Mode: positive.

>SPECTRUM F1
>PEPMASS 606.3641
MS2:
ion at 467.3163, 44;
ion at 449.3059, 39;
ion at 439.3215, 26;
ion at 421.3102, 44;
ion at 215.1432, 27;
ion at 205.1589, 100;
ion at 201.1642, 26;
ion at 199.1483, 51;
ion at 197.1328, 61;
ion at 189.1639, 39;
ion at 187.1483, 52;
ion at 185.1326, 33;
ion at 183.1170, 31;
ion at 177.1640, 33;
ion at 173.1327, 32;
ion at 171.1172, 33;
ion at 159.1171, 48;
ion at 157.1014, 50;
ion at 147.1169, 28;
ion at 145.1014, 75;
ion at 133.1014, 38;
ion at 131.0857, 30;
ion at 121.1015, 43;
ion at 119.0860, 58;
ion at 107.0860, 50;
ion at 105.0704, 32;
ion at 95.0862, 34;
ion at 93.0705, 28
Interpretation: Ion formula probably C33H52NO9+. Estimated probability 0.76. CE 27.5.

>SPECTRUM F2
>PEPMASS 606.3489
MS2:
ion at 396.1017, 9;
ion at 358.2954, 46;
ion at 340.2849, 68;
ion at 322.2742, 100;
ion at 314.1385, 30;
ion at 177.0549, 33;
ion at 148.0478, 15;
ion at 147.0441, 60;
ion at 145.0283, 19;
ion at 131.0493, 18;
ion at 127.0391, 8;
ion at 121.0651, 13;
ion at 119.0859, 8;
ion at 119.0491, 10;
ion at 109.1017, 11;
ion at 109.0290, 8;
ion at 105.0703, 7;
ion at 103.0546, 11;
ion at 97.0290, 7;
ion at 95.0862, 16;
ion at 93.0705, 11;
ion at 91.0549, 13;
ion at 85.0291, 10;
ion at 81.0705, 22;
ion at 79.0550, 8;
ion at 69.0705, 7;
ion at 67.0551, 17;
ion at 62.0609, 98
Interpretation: Ion formula probably C29H52NO12+. Estimated probability 0.83. CE 27.5.

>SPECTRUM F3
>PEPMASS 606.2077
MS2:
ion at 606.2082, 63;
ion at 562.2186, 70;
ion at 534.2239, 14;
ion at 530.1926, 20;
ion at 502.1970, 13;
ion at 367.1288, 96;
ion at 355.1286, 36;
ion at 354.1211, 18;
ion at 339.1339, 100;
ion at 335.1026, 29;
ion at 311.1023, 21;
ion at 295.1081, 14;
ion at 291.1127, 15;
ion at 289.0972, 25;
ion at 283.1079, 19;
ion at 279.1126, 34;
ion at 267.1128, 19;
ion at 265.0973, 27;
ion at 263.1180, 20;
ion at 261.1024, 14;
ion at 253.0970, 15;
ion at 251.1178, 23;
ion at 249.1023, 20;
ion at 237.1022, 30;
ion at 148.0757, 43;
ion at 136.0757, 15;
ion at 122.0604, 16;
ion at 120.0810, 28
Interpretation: Neutral losses: CO2 to 562.2186. By mass alone: 148.0757 C9H10NO+, 122.0604 C7H8NO+, 120.0810 C8H10N+. Candidate ion formulas, none certain: C27H38NNaO11P+ (100% of fragment height). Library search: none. CE 27.5.

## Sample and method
Study organism: Perilla frutescens
MS platform: Q Exactive
Title: Reference metabolome of Perilla frutescens, several tissues, redundant spectra removed
